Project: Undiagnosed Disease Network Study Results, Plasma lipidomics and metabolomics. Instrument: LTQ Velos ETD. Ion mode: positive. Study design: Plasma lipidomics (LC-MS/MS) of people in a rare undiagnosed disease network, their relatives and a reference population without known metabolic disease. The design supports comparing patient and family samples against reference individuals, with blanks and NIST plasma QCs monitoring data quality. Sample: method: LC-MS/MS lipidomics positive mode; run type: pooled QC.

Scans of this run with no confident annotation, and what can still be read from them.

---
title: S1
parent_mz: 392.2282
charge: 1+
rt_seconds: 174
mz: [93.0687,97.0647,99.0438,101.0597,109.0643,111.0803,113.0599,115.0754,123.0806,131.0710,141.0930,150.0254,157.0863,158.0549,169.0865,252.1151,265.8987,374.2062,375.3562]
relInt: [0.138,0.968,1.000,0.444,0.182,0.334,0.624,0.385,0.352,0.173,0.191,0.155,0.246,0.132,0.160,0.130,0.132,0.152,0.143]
Ion formula probably C18H34NO8+.
Peak formulas, by exact mass: 97.0647 C6H9O+; 99.0438 C5H7O2+; 101.0597 C5H9O2+; 109.0643 C7H9O+; 111.0803 C7H11O+; 113.0599 C6H9O2+; 115.0754 C6H11O2+; 123.0806 C8H11O+; 131.0710 C6H11O3+; 157.0863 C8H13O3+; 169.0865 C9H13O3+

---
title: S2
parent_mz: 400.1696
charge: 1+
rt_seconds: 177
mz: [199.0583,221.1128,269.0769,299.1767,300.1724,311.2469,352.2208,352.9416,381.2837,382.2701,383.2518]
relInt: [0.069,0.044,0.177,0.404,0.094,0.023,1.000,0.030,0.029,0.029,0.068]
Ion formula probably C21H26N3O3S+. This scan alone may not settle the call.

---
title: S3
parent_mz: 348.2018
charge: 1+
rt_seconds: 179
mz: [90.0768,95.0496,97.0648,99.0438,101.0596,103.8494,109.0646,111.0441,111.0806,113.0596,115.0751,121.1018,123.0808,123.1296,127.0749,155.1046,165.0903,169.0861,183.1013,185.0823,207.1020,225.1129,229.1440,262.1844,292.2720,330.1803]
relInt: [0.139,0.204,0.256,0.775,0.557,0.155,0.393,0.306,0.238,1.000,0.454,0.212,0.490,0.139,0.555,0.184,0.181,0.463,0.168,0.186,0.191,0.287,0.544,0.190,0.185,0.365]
Likely formula C16H26O7 ([M+NH4]+, ion C16H30NO7+).
Peak formulas, by exact mass: 95.0496 C6H7O+; 97.0648 C6H9O+; 99.0438 C5H7O2+; 101.0596 C5H9O2+; 109.0646 C7H9O+; 111.0441 C6H7O2+; 111.0806 C7H11O+; 113.0596 C6H9O2+; 115.0751 C6H11O2+; 121.1018 C9H13+; 123.0808 C8H11O+; 127.0749 C7H11O2+; 165.0903 C10H13O2+; 169.0861 C9H13O3+; 183.1013 C10H15O3+; 229.1440 C12H21O4+

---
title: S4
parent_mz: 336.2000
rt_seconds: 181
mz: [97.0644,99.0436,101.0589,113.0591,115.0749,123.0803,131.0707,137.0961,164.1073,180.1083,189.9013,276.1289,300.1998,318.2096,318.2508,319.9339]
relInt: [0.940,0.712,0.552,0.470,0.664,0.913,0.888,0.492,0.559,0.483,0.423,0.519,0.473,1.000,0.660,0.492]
Ion formula probably C15H30NO7+. This ion alone may not settle the call.
Peak formulas, by exact mass: 97.0644 C6H9O+; 99.0436 C5H7O2+; 101.0589 C5H9O2+; 113.0591 C6H9O2+; 115.0749 C6H11O2+; 123.0803 C8H11O+; 131.0707 C6H11O3+; 137.0961 C9H13O+; 164.1073 C10H14NO+

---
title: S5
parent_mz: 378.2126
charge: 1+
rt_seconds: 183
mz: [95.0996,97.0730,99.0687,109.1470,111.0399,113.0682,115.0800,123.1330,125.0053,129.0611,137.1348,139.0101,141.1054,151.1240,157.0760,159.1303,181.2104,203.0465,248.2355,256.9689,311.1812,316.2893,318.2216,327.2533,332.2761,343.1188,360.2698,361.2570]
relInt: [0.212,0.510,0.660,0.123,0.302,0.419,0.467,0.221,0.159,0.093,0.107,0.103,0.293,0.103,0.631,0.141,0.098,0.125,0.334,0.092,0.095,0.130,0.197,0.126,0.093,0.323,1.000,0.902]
Ion formula probably C17H32NO8+. This scan alone may not settle the call.

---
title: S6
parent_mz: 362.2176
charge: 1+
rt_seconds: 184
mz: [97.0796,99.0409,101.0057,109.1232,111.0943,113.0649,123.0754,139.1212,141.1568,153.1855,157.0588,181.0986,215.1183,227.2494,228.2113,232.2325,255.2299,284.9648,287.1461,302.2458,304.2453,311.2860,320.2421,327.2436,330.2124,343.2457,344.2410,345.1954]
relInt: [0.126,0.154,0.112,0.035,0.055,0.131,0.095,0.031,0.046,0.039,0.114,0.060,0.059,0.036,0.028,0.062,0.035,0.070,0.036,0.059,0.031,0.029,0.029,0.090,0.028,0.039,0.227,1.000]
Ion formula C17H32NO7+; adduct and structure open. This scan alone may not settle the call.

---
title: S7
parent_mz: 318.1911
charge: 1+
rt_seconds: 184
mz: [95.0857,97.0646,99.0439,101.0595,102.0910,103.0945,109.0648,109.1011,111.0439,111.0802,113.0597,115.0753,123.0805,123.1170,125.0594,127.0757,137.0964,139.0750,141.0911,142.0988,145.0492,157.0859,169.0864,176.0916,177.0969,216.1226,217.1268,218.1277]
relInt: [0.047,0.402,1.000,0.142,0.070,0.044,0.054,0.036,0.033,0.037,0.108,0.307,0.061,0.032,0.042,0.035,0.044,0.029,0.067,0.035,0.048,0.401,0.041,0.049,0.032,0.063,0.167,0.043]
Likely formula C15H24O6 ([M+NH4]+, ion C15H28NO6+).
Candidates for C15H24O6 [M+NH4]+, with the chance of each: CC=COC1C(C2COC(C)(C)O2)OC2OC(C)(C)OC21 (0.11); none of these (0.89)
Peak formulas, by exact mass: 95.0857 C7H11+; 97.0646 C6H9O+; 99.0439 C5H7O2+; 101.0595 C5H9O2+; 109.0648 C7H9O+; 113.0597 C6H9O2+; 115.0753 C6H11O2+; 123.0805 C8H11O+; 125.0594 C7H9O2+; 137.0964 C9H13O+; 141.0911 C8H13O2+; 145.0492 C6H9O4+; 157.0859 C8H13O3+; 169.0864 C9H13O3+; 176.0916 C7H14NO4+; 216.1226 C10H18NO4+

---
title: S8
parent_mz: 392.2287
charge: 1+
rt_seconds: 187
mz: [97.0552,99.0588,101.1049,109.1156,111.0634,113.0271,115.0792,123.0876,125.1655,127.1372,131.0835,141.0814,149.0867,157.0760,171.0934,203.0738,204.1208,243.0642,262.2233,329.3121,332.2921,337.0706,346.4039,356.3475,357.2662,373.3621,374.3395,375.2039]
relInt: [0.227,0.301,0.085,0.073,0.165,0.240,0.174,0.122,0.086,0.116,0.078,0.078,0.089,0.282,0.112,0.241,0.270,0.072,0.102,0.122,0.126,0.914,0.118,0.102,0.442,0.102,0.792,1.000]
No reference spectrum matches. No confident formula. Precursor loses NH3 to 375.2039. By mass alone: 157.0760 C10H9N2+.
